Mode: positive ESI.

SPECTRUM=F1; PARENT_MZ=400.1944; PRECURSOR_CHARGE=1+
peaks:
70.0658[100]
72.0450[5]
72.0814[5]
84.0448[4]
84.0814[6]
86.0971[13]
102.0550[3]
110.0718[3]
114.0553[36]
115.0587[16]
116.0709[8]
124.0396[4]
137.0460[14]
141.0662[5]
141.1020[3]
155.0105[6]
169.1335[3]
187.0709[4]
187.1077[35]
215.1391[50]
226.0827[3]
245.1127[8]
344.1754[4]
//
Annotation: Low-mass fragments fit 137.0460 C5H5N4O+, 116.0709 C5H10NO2+, 114.0553 C5H8NO2+, 84.0814 C5H10N+, 72.0450 C3H6NO+. Eluted at 396 s.

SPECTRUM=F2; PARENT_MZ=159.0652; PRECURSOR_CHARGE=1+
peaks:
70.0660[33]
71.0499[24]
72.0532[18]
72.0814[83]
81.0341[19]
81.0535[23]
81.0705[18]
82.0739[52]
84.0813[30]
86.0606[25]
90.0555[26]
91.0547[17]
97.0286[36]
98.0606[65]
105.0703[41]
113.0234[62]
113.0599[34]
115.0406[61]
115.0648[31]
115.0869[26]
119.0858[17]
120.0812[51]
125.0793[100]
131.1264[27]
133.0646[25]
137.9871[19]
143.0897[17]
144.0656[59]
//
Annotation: Precursor loses CH2O2 to 113.0599, C2H6O to 113.0234. Low-mass fragments fit 120.0812 C8H10N+, 113.0599 C6H9O2+, 113.0234 C5H5O3+, 105.0703 C8H9+, 98.0606 C5H8NO+, 97.0286 C5H5O2+, 91.0547 C7H7+, 90.0555 C3H8NO2+, 86.0606 C4H8NO+, 81.0705 C6H9+, 81.0341 C5H5O+. Eluted at 398 s.

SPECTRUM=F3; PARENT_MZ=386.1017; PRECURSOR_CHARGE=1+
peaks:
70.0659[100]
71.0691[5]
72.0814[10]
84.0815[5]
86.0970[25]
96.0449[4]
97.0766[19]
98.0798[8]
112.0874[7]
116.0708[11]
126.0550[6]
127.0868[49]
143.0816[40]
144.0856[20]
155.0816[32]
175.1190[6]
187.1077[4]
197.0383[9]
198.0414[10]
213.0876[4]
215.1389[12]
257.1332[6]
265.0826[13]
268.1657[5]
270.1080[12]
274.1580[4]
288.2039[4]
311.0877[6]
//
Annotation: Low-mass fragments fit 155.0816 C7H11N2O2+, 143.0816 C6H11N2O2+, 127.0868 C6H11N2O+, 126.0550 C6H8NO2+, 116.0708 C5H10NO2+, 112.0874 C5H10N3+, 97.0766 C5H9N2+, 86.0970 C5H12N+. Eluted at 400 s.

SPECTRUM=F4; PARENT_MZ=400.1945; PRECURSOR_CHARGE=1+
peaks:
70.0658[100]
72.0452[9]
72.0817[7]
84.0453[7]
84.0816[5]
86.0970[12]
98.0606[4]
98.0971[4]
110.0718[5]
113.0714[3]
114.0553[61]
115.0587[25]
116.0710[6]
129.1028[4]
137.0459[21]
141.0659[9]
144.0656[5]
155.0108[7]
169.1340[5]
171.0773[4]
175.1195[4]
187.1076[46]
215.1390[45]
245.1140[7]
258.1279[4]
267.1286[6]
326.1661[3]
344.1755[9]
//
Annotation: Low-mass fragments fit 141.0659 C6H9N2O2+, 137.0459 C5H5N4O+, 116.0710 C5H10NO2+, 114.0553 C5H8NO2+, 86.0970 C5H12N+. Eluted at 401 s.

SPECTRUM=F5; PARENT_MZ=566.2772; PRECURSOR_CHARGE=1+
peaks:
70.0659[3]
138.0528[4]
180.0635[25] = C7H11NNaO3+
239.1002[31] = C9H16N2NaO4+
267.0949[100] = C10H16N2NaO5+
322.1738[29] = C14H25N3NaO4+
//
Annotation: Likely formula C24H41N5O9 ([M+Na]+, ion C24H41N5NaO9+). Another ion of the same compound would help confirm this. Confidence 0.80. Eluted at 403 s.

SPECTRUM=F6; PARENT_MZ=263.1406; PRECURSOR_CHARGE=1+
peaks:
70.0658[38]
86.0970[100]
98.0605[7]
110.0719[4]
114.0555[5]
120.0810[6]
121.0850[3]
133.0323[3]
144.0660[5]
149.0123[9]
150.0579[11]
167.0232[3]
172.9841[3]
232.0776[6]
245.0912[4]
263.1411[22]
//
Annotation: Low-mass fragments fit 120.0810 C8H10N+, 98.0605 C5H8NO+, 86.0970 C5H12N+. Eluted at 404 s.

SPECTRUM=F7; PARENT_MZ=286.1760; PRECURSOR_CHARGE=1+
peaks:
70.0658[100] = C4H8N+
71.0691[11]
72.0814[68] = C4H10N+
74.0607[9] = C3H8NO+
84.0449[9] = C4H6NO+
84.0813[22] = C5H10N+
86.0605[10] = C4H8NO+
86.0970[70] = C5H12N+
112.0874[13] = C5H10N3+
115.0868[15] = C5H11N2O+
116.0709[29] = C5H10NO2+
127.0868[21] = C6H11N2O+
128.0907[8]
128.1070[29] = C7H14NO+
129.1025[10] = C6H13N2O+
140.0946[9]
143.1180[45] = C7H15N2O+
155.0815[9] = C7H11N2O2+
156.0850[9]
156.1134[11] = C7H14N3O+
158.0926[12] = C6H12N3O2+
171.1128[20] = C8H15N2O2+
175.0428[10]
175.1191[52]
187.1076[14] = C8H15N2O3+ (C5H9NO lost)
252.1593[39]
270.1701[15]
271.1765[13]
//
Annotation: Best ion formula, uncertain: C13H24N3O4+. Class: Carboxylic acids and derivatives. Confidence 0.59. Eluted at 405 s.
Candidates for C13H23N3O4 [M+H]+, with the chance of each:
  0.14 Pro-Gly-Ile, CCC(C)C(NC(=O)CNC(=O)C1CCCN1)C(=O)O
  0.07 CC(C)CC(N)C(=O)NCC(=O)N1CCCC1C(=O)O
  0.04 Gly-Ile-Pro, CCC(C)C(NC(=O)CN)C(=O)N1CCCC1C(=O)O
  0.75 none of these

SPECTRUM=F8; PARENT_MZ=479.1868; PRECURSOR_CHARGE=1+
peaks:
70.0659[27] = C4H8N+
84.0453[10] = C4H6NO+
96.0450[6] = C5H6NO+
98.0606[7] = C5H8NO+
110.0716[36]
116.0714[10] = C5H10NO2+
120.0810[7] = C8H10N+
126.0553[24] = C6H8NO2+
127.0589[8]
136.0763[7] = C8H10NO+
138.0550[100] = C7H8NO2+
139.0583[37]
140.0599[21]
144.0656[18] = C6H10NO3+
157.0974[7] = C7H13N2O2+
168.0653[21] = C8H10NO3+
169.0698[8]
170.0721[7]
180.0638[16]
186.0757[19] = C8H12NO4+
187.0795[9]
188.0822[7]
204.0863[23] = C8H14NO5+
205.0907[16]
206.0912[21]
237.0858[14]
239.1008[16]
267.0952[51]
//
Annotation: [M+H-H2O]+ of C19H32N2O13; probably (NAG)(NAM)-None, CC(=O)NC1C(OC2C(CO)OC(O)C(NC(C)=O)C2OC(C)C(=O)O)OC(CO)C(O)C1O or a near isomer. Class: Organooxygen compounds. Confidence 0.74. Eluted at 406 s.
Candidates, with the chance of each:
  0.13 (NAG)(NAM)-None, CC(=O)NC1C(OC2C(CO)OC(O)C(NC(C)=O)C2OC(C)C(=O)O)OC(CO)C(O)C1O as [M+H-H2O]+
  0.04 (NAG)(anNAM)-None, CC(=O)NC1C(OC2C3COC(O3)C(NC(C)=O)C2OC(C)C(=O)O)OC(CO)C(O)C1O as [M+H]+
  0.83 none of these

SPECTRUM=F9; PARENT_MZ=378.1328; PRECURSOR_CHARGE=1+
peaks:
70.0658[25] = C4H8N+
72.0815[7] = C4H10N+
96.0812[9] = C6H10N+
98.0605[46] = C5H8NO+
99.0639[17]
100.0396[24] = C4H6NO2+
101.0432[7]
110.0722[8] = C5H8N3+
128.0531[72] = C6H10NS+
129.0570[43] = C9H7N+•
130.0689[8] = C6H12NS+
143.0820[8] = C6H11N2O2+
144.0654[40] = C6H10NO3+
145.0689[21] = C7H13OS+
146.0630[11] = C6H12NOS+
151.0480[10]
169.0588[10]
174.0583[100] = C7H12NO2S+
175.0617[87]
185.0930[8] = C8H13N2O3+
186.0963[9]
191.0850[32] = C7H15N2O2S+
192.0879[30] = C7H14NO5+
236.1022[9]
248.1013[25]
266.1114[22]
272.1149[14]
317.1362[29]
//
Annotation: Best ion formula, uncertain: C14H24N3O7S+. Confidence 0.51. Eluted at 408 s.

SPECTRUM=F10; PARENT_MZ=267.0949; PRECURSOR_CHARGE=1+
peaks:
74.0607[3]
106.0654[11] = C7H8N+
131.0605[3]
134.0713[4]
136.0618[29]
146.0711[3]
148.0756[12] = C9H10NO+
162.0661[7]
166.0862[20] = C9H12NO2+
180.0630[5] = C7H11NNaO3+ (C3H5NO2 lost)
181.0665[10]
181.0972[3]
191.0814[32] = C10H11N2O2+ (H5NaO3 lost)
192.0653[31] = C10H10NO3+ (H6NNaO2 lost)
206.0925[5]
208.1080[9]
209.0919[100] = C10H13N2O3+ (H3NaO2 lost)
216.0767[5]
234.0871[58]
240.1033[17]
251.1138[15]
252.0977[26]
//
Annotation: Likely formula C10H16N2O5 ([M+Na]+, ion C10H16N2NaO5+). Class: Carboxylic acids and derivatives. Another ion of the same compound would help confirm this. Confidence 0.90. Eluted at 412 s.

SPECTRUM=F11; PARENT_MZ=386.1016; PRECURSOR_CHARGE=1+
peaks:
70.0658[22] = C4H8N+
71.0692[4]
72.0814[5] = C4H10N+
82.0658[4] = C5H8N+
84.0450[3]
84.0813[6] = C5H10N+
86.0970[9] = C5H12N+
98.0605[55] = C5H8NO+
104.0169[4] = C3H6NOS+
116.0709[6] = C5H10NO2+
127.0868[5] = C6H11N2O+
128.0707[10] = C6H10NO2+
143.0813[9] = C6H11N2O2+
144.0656[100] = C6H10NO3+
155.0813[4] = C7H11N2O2+
158.0270[18] = C6H8NO2S+
199.0720[4]
338.0800[4]
//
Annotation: Likely formula C15H19N3O7S ([M+H]+, ion C15H20N3O7S+). Confidence 0.79. Eluted at 412 s.
Candidates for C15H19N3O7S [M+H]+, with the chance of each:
  0.14 NC(CCCC(=O)NC1C(=O)N2C(C(=O)O)=C(C3CO3)CSC12)C(=O)O
  0.07 CC1(NC(=O)CCCC(N)C(=O)O)C(=O)N2C(C(=O)O)=C(C=O)CSC21
  0.04 COC1(NC(=O)CCCC(N)C(=O)O)C(=O)N2C3=C(COC3=O)CSC21
  0.75 none of these

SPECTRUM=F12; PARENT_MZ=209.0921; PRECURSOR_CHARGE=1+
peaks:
70.0658[100] = C4H8N+
72.0810[3]
84.0446[4]
84.0809[4]
86.0604[3]
86.0970[33]
98.0605[15] = C5H8NO+
113.0346[4]
113.1072[4]
114.0548[4] = C5H8NO2+ (C5H5NO lost)
114.0911[4]
120.0806[3]
123.0110[4]
126.0547[3]
134.0595[3]
137.0708[3]
137.1068[3]
138.1280[6]
141.1015[4]
152.0706[12] = C8H10NO2+ (C2H3NO lost)
155.0809[3]
165.0649[5]
165.1022[96] = C9H13N2O+ (CO2 lost)
169.0965[5]
183.0762[4]
183.1488[9]
193.0970[10]
205.9269[3]
//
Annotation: Best ion formula, uncertain: C10H13N2O3+. Confidence 0.78. Eluted at 415 s.

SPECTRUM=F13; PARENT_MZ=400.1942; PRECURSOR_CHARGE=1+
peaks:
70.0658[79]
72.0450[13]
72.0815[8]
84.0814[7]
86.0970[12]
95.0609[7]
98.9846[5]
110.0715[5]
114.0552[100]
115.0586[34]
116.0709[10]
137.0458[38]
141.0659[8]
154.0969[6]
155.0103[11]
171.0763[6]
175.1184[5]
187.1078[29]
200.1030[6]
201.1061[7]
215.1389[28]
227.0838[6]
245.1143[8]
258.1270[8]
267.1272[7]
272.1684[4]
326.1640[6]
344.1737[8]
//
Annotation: Low-mass fragments fit 171.0763 C7H11N2O3+, 141.0659 C6H9N2O2+, 137.0458 C5H5N4O+, 116.0709 C5H10NO2+, 114.0552 C5H8NO2+, 110.0715 C5H8N3+, 95.0609 C5H7N2+, 86.0970 C5H12N+. Eluted at 415 s.

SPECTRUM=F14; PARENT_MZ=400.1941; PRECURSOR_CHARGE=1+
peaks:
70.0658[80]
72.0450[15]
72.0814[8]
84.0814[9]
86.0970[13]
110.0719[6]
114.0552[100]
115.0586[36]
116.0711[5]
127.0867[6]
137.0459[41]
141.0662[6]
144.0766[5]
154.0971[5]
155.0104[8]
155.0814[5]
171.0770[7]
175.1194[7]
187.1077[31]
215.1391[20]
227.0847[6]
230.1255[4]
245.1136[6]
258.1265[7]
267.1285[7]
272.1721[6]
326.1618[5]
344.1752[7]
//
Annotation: Low-mass fragments fit 171.0770 C7H11N2O3+, 155.0814 C7H11N2O2+, 141.0662 C6H9N2O2+, 137.0459 C5H5N4O+, 127.0867 C6H11N2O+, 116.0711 C5H10NO2+, 114.0552 C5H8NO2+, 110.0719 C5H8N3+, 86.0970 C5H12N+, 84.0814 C5H10N+. Eluted at 416 s.

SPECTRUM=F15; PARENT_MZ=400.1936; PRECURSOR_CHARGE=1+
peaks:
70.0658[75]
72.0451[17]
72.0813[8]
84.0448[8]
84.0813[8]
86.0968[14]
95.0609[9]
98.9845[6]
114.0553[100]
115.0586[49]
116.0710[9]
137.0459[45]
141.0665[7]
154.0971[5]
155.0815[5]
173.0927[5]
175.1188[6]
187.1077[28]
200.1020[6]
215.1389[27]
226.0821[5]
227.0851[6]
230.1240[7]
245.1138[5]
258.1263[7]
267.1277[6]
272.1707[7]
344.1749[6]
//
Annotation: Low-mass fragments fit 141.0665 C6H9N2O2+, 137.0459 C5H5N4O+, 116.0710 C5H10NO2+, 114.0553 C5H8NO2+, 95.0609 C5H7N2+, 86.0968 C5H12N+, 84.0813 C5H10N+, 84.0448 C4H6NO+, 72.0813 C4H10N+. Eluted at 417 s.

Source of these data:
Organism or sample type: Streptomyces clavuligerus
Strain: ATCC 27064
Study: Streptomyces clavuligerus Lab
